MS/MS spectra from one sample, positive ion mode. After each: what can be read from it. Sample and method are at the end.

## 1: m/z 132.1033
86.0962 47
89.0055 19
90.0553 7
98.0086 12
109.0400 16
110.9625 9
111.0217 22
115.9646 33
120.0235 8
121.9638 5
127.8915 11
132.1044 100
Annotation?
Ion C6H14NO2+, likely [M+H]+ of C6H13NO2; structure open. Retention time: 11.2 min.

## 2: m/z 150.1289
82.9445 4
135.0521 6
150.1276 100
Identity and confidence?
Tentative composition C10H16N+. This scan alone may not settle the call. Retention time: 11.2 min.

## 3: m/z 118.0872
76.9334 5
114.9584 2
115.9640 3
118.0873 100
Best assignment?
Tentative composition C5H12NO2+. This scan alone may not settle the call. Retention time: 11.2 min.

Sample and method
Species: Mus musculus
Acquired on: Bruker impact HD (Q-TOF)
Preparation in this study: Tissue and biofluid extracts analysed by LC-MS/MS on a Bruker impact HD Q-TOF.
Material: fetal brain
Treatment: saline (vehicle control)
Time: embryonic day 17.5
Data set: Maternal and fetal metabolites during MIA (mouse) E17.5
Keywords: Microbiome, pregnancy, fetomaternal
